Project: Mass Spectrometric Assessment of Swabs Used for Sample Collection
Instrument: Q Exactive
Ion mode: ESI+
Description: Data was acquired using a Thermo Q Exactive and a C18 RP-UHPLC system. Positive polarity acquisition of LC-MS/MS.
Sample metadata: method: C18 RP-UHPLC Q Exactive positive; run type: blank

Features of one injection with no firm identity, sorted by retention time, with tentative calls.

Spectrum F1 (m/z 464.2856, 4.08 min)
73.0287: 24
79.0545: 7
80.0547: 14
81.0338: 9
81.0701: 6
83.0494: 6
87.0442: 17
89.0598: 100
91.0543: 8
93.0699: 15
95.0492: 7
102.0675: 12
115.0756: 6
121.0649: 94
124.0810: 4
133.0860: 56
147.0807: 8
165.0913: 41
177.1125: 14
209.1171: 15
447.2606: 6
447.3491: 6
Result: [M+NH4]+ of C22H38O9; best candidate, uncertain: OCCOCCOCCOCCOCCOCCOCCOCCOc1ccccc1.
Structure candidates for C22H38O9 [M+NH4]+, most likely first: OCCOCCOCCOCCOCCOCCOCCOCCOc1ccccc1, p=57%; C#CCOCCOCCOCCOCCOCCOCCOCCOCCOCC#C, p=3%; other, p=40%
Peak assignments: 73.0287 = C3H5O2+; 79.0545 = C6H7+; 81.0338 = C5H5O+; 81.0701 = C6H9+; 83.0494 = C5H7O+; 87.0442 = C4H7O2+; 89.0598 = C4H9O2+; 91.0543 = C7H7+; 93.0699 = C7H9+; 95.0492 = C6H7O+; 115.0756 = C6H11O2+; 121.0649 = C8H9O+; 147.0807 = C10H11O+; 165.0913 = C10H13O2+; 209.1171 = C12H17O3+; 447.2606 = C22H39O9+ loss of NH3

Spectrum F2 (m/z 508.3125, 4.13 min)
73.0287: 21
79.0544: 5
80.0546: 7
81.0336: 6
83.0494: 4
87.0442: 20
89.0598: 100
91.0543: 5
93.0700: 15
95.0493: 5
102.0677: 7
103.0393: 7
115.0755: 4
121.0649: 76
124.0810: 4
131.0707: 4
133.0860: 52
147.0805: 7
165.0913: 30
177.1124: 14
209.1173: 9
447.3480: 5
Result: Likely OCCOCCOCCOCCOCCOCCOCCOCCOCCOc1ccccc1 (C24H42O10, [M+NH4]+). Class: Phenol ethers.
Structure candidates for C24H42O10 [M+NH4]+, most likely first: OCCOCCOCCOCCOCCOCCOCCOCCOCCOc1ccccc1, p=74%; other, p=26%
Peak assignments: 73.0287 = C3H5O2+; 79.0544 = C6H7+ (piece *c1ccccc1); 81.0336 = C5H5O+; 83.0494 = C5H7O+; 87.0442 = C4H7O2+; 89.0598 = C4H9O2+ (piece *CCOCCO); 91.0543 = C7H7+; 93.0700 = C7H9+; 95.0493 = C6H7O+ (piece *Oc1ccccc1); 103.0393 = C4H7O3+; 115.0755 = C6H11O2+; 121.0649 = C8H9O+ (piece *CCOc1ccccc1); 147.0805 = C10H11O+; 165.0913 = C10H13O2+ (piece *CCOCCOc1ccccc1); 209.1173 = C12H17O3+ (piece *CCOCCOCCOc1ccccc1)

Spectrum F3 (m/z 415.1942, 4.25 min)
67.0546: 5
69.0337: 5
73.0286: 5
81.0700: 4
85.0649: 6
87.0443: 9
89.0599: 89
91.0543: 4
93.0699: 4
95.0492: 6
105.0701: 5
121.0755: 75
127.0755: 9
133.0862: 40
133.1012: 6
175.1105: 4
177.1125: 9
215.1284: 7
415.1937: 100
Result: Low-mass fragments fit 127.0755 C7H11O2+, 121.0755 C7H9N2+, 105.0701 C8H9+, 95.0492 C6H7O+, 89.0599 C4H9O2+, 87.0443 C4H7O2+, 85.0649 C5H9O+, 81.0700 C6H9+, 73.0286 C3H5O2+, 69.0337 C4H5O+, 67.0546 C5H7+. Often a marker: 89.0599 (polyethylene glycol unit); isomers are possible. Ranked ion formulas (unconfirmed): C16H27N6O7+ (score 0.11, explains 100%). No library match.

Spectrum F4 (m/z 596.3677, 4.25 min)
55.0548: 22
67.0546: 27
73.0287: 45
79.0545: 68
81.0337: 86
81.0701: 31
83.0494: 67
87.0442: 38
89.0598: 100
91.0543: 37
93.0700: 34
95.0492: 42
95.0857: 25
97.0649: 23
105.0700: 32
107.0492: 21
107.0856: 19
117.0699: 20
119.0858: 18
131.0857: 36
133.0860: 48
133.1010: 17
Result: Low-mass fragments fit 131.0857 C10H11+, 119.0858 C9H11+, 117.0699 C9H9+, 107.0856 C8H11+, 107.0492 C7H7O+, 105.0700 C8H9+, 97.0649 C6H9O+, 95.0857 C7H11+, 95.0492 C6H7O+, 93.0700 C7H9+, 91.0543 C7H7+, 89.0598 C4H9O2+, 87.0442 C4H7O2+, 83.0494 C5H7O+, 81.0701 C6H9+, 81.0337 C5H5O+, 79.0545 C6H7+, 73.0287 C3H5O2+, 67.0546 C5H7+, 55.0548 C4H7+. Often a marker: 91.0543 (benzyl or tropylium), 89.0598 (polyethylene glycol unit); isomers are possible. No confident formula. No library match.

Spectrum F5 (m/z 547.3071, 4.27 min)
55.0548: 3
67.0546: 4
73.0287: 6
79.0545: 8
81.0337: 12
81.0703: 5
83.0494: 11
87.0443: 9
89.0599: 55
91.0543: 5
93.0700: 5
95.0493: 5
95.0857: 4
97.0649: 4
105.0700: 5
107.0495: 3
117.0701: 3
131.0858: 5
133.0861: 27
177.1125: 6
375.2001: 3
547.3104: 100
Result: Low-mass fragments fit 131.0858 C10H11+, 117.0701 C9H9+, 107.0495 C7H7O+, 105.0700 C8H9+, 97.0649 C6H9O+, 95.0857 C7H11+, 95.0493 C6H7O+, 93.0700 C7H9+, 91.0543 C7H7+, 89.0599 C4H9O2+, 87.0443 C4H7O2+, 83.0494 C5H7O+, 81.0703 C6H9+, 81.0337 C5H5O+, 79.0545 C6H7+, 73.0287 C3H5O2+, 67.0546 C5H7+, 55.0548 C4H7+. Often a marker: 89.0599 (polyethylene glycol unit); isomers are possible. No confident formula. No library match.

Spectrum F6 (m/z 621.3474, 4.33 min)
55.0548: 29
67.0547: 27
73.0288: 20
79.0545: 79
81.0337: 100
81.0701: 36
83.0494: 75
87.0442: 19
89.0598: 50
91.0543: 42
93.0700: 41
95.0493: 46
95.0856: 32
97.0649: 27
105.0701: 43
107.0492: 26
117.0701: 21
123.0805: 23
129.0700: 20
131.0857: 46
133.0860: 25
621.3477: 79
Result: Best ion formula, uncertain: C28H54NaO13+. This ion alone may not settle the call.
Peak assignments: 55.0548 = C4H7+; 67.0547 = C5H7+; 73.0288 = C3H5O2+; 79.0545 = C6H7+; 81.0337 = C5H5O+; 81.0701 = C6H9+; 83.0494 = C5H7O+; 87.0442 = C4H7O2+; 89.0598 = C4H9O2+; 91.0543 = C7H7+; 93.0700 = C7H9+; 95.0493 = C6H7O+; 95.0856 = C7H11+; 97.0649 = C6H9O+; 105.0701 = C8H9+; 107.0492 = C7H7O+; 117.0701 = C9H9+; 123.0805 = C8H11O+; 129.0700 = C10H9+; 131.0857 = C10H11+; 621.3477 = C28H54NaO13+ (precursor)

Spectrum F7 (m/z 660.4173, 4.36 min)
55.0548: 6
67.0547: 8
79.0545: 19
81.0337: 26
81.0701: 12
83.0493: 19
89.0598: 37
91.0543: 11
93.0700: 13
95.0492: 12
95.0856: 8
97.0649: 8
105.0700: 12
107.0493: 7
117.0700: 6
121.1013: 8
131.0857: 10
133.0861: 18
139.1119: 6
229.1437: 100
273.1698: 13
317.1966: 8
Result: Ion C30H62NO14+, likely [M+NH4]+ of C30H58O14; structure open.
Structure candidates for C30H58O14 [M+NH4]+, most likely first: O=C(O)CCCCCCCCC(=O)OCCOCCOCCOCCOCCOCCOCCOCCOCCOCCO (in silico), p=13%; other, p=87%
Peak assignments: 55.0548 = C4H7+; 67.0547 = C5H7+; 79.0545 = C6H7+; 81.0337 = C5H5O+; 81.0701 = C6H9+; 83.0493 = C5H7O+; 89.0598 = C4H9O2+; 91.0543 = C7H7+; 93.0700 = C7H9+; 95.0492 = C6H7O+; 95.0856 = C7H11+; 97.0649 = C6H9O+; 105.0700 = C8H9+; 107.0493 = C7H7O+; 117.0700 = C9H9+; 121.1013 = C9H13+; 131.0857 = C10H11+; 139.1119 = C9H15O+; 229.1437 = C12H21O4+; 273.1698 = C14H25O5+; 317.1966 = C16H29O6+

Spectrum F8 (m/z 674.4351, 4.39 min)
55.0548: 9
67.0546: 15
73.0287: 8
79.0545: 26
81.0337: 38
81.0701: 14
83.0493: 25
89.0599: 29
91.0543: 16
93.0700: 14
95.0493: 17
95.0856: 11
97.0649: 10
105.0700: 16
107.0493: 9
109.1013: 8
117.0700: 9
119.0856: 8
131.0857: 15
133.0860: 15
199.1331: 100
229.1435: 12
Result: Low-mass fragments fit 131.0857 C10H11+, 119.0856 C9H11+, 117.0700 C9H9+, 109.1013 C8H13+, 107.0493 C7H7O+, 105.0700 C8H9+, 97.0649 C6H9O+, 95.0856 C7H11+, 95.0493 C6H7O+, 93.0700 C7H9+, 91.0543 C7H7+, 89.0599 C4H9O2+, 83.0493 C5H7O+, 81.0701 C6H9+, 81.0337 C5H5O+, 79.0545 C6H7+, 73.0287 C3H5O2+, 67.0546 C5H7+, 55.0548 C4H7+. Often a marker: 91.0543 (benzyl or tropylium), 89.0599 (polyethylene glycol unit); isomers are possible. No confident formula. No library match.

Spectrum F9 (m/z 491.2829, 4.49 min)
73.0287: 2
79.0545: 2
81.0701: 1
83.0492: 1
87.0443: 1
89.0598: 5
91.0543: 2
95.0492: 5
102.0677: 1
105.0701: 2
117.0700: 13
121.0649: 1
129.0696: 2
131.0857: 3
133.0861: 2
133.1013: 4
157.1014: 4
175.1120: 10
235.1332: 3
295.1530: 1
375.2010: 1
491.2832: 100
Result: Low-mass fragments fit 157.1014 C12H13+, 131.0857 C10H11+, 129.0696 C10H9+, 121.0649 C8H9O+, 117.0700 C9H9+, 105.0701 C8H9+, 95.0492 C6H7O+, 91.0543 C7H7+, 89.0598 C4H9O2+, 87.0443 C4H7O2+, 83.0492 C5H7O+, 81.0701 C6H9+, 79.0545 C6H7+, 73.0287 C3H5O2+. Often a marker: 91.0543 (benzyl or tropylium), 89.0598 (polyethylene glycol unit); isomers are possible. Ranked ion formulas (unconfirmed): C22H44NaO10+ (score 0.09, explains 97%). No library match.

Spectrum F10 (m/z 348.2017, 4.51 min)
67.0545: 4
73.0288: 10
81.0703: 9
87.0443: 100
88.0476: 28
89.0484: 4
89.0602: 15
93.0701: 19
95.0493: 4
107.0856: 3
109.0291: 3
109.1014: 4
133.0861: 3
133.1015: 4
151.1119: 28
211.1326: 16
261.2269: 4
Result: Best ion formula, uncertain: C16H30NO7+.
Structure candidates for C16H26O7 [M+NH4]+, most likely first: Picrocrocin, CC1=C(C=O)C(C)(C)CC(OC2OC(CO)C(O)C(O)C2O)C1, p=23%; other, p=77%
Peak assignments: 73.0288 = C3H5O2+; 81.0703 = C6H9+; 87.0443 = C4H7O2+; 89.0602 = C4H9O2+; 93.0701 = C7H9+; 109.1014 = C8H13+; 151.1119 = C10H15O+; 211.1326 = C12H19O3+

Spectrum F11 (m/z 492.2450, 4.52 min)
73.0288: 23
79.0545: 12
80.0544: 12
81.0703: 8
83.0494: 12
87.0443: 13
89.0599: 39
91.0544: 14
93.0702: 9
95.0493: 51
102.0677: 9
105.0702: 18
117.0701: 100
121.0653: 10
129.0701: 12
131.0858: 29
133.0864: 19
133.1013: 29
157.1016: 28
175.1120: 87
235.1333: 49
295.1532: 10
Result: Ion C22H38NO11+, likely [M+NH4]+ of C22H34O11; structure open.
Peak assignments: 73.0288 = C3H5O2+; 79.0545 = C6H7+; 81.0703 = C6H9+; 83.0494 = C5H7O+; 87.0443 = C4H7O2+; 89.0599 = C4H9O2+; 91.0544 = C7H7+; 93.0702 = C7H9+; 95.0493 = C6H7O+; 105.0702 = C8H9+; 117.0701 = C9H9+; 121.0653 = C8H9O+; 129.0701 = C10H9+; 131.0858 = C10H11+; 157.1016 = C12H13+; 175.1120 = C12H15O+; 235.1333 = C14H19O3+; 295.1532 = C16H23O5+

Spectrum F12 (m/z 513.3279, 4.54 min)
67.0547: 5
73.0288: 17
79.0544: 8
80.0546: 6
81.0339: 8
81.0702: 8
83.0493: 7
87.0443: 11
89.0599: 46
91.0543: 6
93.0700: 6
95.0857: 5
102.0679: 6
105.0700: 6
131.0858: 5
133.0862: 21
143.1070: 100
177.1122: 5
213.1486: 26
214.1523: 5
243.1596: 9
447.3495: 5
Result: Low-mass fragments fit 143.1070 C8H15O2+, 131.0858 C10H11+, 105.0700 C8H9+, 93.0700 C7H9+, 91.0543 C7H7+, 89.0599 C4H9O2+, 87.0443 C4H7O2+, 83.0493 C5H7O+, 81.0702 C6H9+, 81.0339 C5H5O+, 79.0544 C6H7+, 73.0288 C3H5O2+. Often a marker: 89.0599 (polyethylene glycol unit); isomers are possible. Ranked ion formulas (unconfirmed): C24H49O11+ (score 0.49, explains 93%); C25H45N4O7+ (score 0.15, explains 93%). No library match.

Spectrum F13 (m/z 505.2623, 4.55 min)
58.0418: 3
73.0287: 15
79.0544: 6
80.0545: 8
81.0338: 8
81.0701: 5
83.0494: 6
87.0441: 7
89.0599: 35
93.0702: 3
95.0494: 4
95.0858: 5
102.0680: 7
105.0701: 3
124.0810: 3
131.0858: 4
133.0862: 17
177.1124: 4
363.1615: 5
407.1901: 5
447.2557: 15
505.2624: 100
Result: Best ion formula, uncertain: C22H42NaO11+. This ion alone may not settle the call.
Peak assignments: 73.0287 = C3H5O2+; 79.0544 = C6H7+; 81.0338 = C5H5O+; 81.0701 = C6H9+; 83.0494 = C5H7O+; 87.0441 = C4H7O2+; 89.0599 = C4H9O2+; 93.0702 = C7H9+; 95.0494 = C6H7O+; 95.0858 = C7H11+; 105.0701 = C8H9+; 131.0858 = C10H11+; 363.1615 = C14H28NaO9+; 447.2557 = C20H40NaO9+ loss of C2H2O2; 505.2624 = C22H42NaO11+ (precursor)

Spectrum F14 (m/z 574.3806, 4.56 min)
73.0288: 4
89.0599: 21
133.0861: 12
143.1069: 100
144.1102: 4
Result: Likely CCCCCC(=O)OCCOCCOCCOCCOCCOCCOCCOCCOCCOCCO (C26H52O12, [M+NH4]+). Class: Fatty Acyls.
Structure candidates for C26H52O12 [M+NH4]+, most likely first: CCCCCC(=O)OCCOCCOCCOCCOCCOCCOCCOCCOCCOCCO, p=73%; other, p=27%
Peak assignments: 73.0288 = C3H5O2+; 89.0599 = C4H9O2+ (piece *CCOCCO); 143.1069 = C8H15O2+ (piece *CCOC(=O)CCCCC)

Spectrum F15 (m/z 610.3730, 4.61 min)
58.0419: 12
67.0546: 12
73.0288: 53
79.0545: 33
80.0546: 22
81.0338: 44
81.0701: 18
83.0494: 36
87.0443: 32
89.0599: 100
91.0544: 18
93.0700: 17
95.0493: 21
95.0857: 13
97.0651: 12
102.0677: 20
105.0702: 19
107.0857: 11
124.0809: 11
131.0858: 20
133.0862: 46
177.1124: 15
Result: Low-mass fragments fit 131.0858 C10H11+, 107.0857 C8H11+, 105.0702 C8H9+, 97.0651 C6H9O+, 95.0857 C7H11+, 95.0493 C6H7O+, 93.0700 C7H9+, 91.0544 C7H7+, 89.0599 C4H9O2+, 87.0443 C4H7O2+, 83.0494 C5H7O+, 81.0701 C6H9+, 81.0338 C5H5O+, 79.0545 C6H7+, 73.0288 C3H5O2+, 67.0546 C5H7+. Often a marker: 91.0544 (benzyl or tropylium), 89.0599 (polyethylene glycol unit); isomers are possible. Ranked ion formulas (unconfirmed): C29H57NO10P+ (score 0.19, explains 95%). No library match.

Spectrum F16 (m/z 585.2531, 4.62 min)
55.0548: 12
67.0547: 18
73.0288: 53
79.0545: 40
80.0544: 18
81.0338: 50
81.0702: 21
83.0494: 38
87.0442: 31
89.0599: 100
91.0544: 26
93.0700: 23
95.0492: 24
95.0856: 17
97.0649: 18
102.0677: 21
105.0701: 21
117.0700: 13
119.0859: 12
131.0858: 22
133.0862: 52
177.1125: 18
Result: Low-mass fragments fit 131.0858 C10H11+, 119.0859 C9H11+, 117.0700 C9H9+, 105.0701 C8H9+, 97.0649 C6H9O+, 95.0856 C7H11+, 95.0492 C6H7O+, 93.0700 C7H9+, 91.0544 C7H7+, 89.0599 C4H9O2+, 87.0442 C4H7O2+, 83.0494 C5H7O+, 81.0702 C6H9+, 81.0338 C5H5O+, 79.0545 C6H7+, 73.0288 C3H5O2+, 67.0547 C5H7+, 55.0548 C4H7+. Often a marker: 91.0544 (benzyl or tropylium), 89.0599 (polyethylene glycol unit); isomers are possible. Ranked ion formulas (unconfirmed): C28H41O13+ (score 0.40, explains 96%). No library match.

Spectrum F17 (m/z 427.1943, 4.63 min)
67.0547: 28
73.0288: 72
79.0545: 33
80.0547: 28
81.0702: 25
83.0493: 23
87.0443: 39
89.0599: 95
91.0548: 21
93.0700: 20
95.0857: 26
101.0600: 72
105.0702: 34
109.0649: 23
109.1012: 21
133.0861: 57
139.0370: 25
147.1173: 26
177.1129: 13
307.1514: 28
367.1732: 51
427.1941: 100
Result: Mass differences fit C2H4O2 to 367.1732. Low-mass fragments fit 147.1173 C11H15+, 109.1012 C8H13+, 109.0649 C7H9O+, 105.0702 C8H9+, 101.0600 C5H9O2+, 95.0857 C7H11+, 93.0700 C7H9+, 91.0548 C7H7+, 89.0599 C4H9O2+, 87.0443 C4H7O2+, 83.0493 C5H7O+, 81.0702 C6H9+, 79.0545 C6H7+, 73.0288 C3H5O2+, 67.0547 C5H7+. Often a marker: 91.0548 (benzyl or tropylium), 89.0599 (polyethylene glycol unit); isomers are possible. Ranked ion formulas (unconfirmed): C19H32NaO9+ (score 0.29, explains 96%). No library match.

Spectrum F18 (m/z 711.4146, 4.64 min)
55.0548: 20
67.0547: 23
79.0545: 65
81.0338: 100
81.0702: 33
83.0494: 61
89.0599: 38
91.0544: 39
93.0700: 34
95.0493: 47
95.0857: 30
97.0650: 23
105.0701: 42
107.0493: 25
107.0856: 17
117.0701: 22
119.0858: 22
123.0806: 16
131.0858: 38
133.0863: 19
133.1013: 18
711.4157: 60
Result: Ion C32H64NaO15+, likely [M+Na]+ of C32H64O15; structure open. This ion alone may not settle the call.
Peak assignments: 55.0548 = C4H7+; 67.0547 = C5H7+; 79.0545 = C6H7+; 81.0338 = C5H5O+; 81.0702 = C6H9+; 83.0494 = C5H7O+; 89.0599 = C4H9O2+; 91.0544 = C7H7+; 93.0700 = C7H9+; 95.0493 = C6H7O+; 95.0857 = C7H11+; 97.0650 = C6H9O+; 105.0701 = C8H9+; 107.0493 = C7H7O+; 107.0856 = C8H11+; 117.0701 = C9H9+; 119.0858 = C9H11+; 123.0806 = C8H11O+; 131.0858 = C10H11+; 711.4157 = C32H64NaO15+ (precursor)

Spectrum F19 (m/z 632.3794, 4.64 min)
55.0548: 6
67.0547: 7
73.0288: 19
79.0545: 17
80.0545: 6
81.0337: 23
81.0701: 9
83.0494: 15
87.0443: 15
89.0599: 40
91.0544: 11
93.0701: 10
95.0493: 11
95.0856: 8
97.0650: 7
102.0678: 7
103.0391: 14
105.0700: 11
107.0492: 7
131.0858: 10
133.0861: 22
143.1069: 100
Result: Ranked ion formulas (unconfirmed): C35H54NO9+ (score 0.73, explains 100%). Under C35H54NO9+: main product ions: 143.1069 C8H15O2+, 131.0858 C10H11+, 107.0492 C7H7O+, 105.0700 C8H9+, 103.0391 C4H7O3+, 97.0650 C6H9O+, 95.0856 C7H11+, 95.0493 C6H7O+, 93.0701 C7H9+, 91.0544 C7H7+, 87.0443 C4H7O2+, 83.0494 C5H7O+, 81.0701 C6H9+, 81.0337 C5H5O+, 79.0545 C6H7+, 73.0288 C3H5O2+, 67.0547 C5H7+, 55.0548 C4H7+. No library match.

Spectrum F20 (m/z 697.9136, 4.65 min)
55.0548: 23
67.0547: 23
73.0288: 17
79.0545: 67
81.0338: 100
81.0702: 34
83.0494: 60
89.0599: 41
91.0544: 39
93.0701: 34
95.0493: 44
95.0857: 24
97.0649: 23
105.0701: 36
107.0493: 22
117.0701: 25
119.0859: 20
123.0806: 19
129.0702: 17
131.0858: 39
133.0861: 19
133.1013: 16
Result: Low-mass fragments fit 131.0858 C10H11+, 129.0702 C10H9+, 123.0806 C8H11O+, 119.0859 C9H11+, 117.0701 C9H9+, 107.0493 C7H7O+, 105.0701 C8H9+, 97.0649 C6H9O+, 95.0857 C7H11+, 95.0493 C6H7O+, 93.0701 C7H9+, 91.0544 C7H7+, 89.0599 C4H9O2+, 83.0494 C5H7O+, 81.0702 C6H9+, 81.0338 C5H5O+, 79.0545 C6H7+, 73.0288 C3H5O2+, 67.0547 C5H7+, 55.0548 C4H7+. Often a marker: 91.0544 (benzyl or tropylium), 89.0599 (polyethylene glycol unit); isomers are possible. No confident formula. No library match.

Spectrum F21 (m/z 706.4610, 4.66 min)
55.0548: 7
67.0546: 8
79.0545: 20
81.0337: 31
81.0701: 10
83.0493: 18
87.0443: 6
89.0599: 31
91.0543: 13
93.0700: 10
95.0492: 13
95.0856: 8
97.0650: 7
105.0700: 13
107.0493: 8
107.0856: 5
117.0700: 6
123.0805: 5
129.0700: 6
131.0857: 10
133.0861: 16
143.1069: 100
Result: Ion C32H68NO15+, likely [M+NH4]+ of C32H64O15; structure open.
Structure candidates for C32H64O15 [M+NH4]+, most likely first: CCCCCC(=O)OCCOCCOCCOCCOCCOCCOCCOCCOCCOCCOCCOCCOCCO (in silico), p=12%; other, p=88%
Peak assignments: 55.0548 = C4H7+; 67.0546 = C5H7+; 79.0545 = C6H7+; 81.0337 = C5H5O+; 81.0701 = C6H9+; 83.0493 = C5H7O+; 87.0443 = C4H7O2+; 89.0599 = C4H9O2+; 91.0543 = C7H7+; 93.0700 = C7H9+; 95.0492 = C6H7O+; 95.0856 = C7H11+; 97.0650 = C6H9O+; 105.0700 = C8H9+; 107.0493 = C7H7O+; 107.0856 = C8H11+; 117.0700 = C9H9+; 123.0805 = C8H11O+; 129.0700 = C10H9+; 131.0857 = C10H11+; 143.1069 = C8H15O2+

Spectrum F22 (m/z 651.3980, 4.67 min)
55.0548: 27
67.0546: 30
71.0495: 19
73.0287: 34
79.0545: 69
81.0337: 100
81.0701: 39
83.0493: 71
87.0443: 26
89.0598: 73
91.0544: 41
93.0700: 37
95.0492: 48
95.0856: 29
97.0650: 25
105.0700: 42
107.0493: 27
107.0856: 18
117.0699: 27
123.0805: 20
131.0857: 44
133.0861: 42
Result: Low-mass fragments fit 131.0857 C10H11+, 123.0805 C8H11O+, 117.0699 C9H9+, 107.0856 C8H11+, 107.0493 C7H7O+, 105.0700 C8H9+, 97.0650 C6H9O+, 95.0856 C7H11+, 95.0492 C6H7O+, 93.0700 C7H9+, 91.0544 C7H7+, 89.0598 C4H9O2+, 87.0443 C4H7O2+, 83.0493 C5H7O+, 81.0701 C6H9+, 81.0337 C5H5O+, 79.0545 C6H7+, 73.0287 C3H5O2+, 71.0495 C4H7O+, 67.0546 C5H7+, 55.0548 C4H7+. Often a marker: 91.0544 (benzyl or tropylium), 89.0598 (polyethylene glycol unit); isomers are possible. No confident formula. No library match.
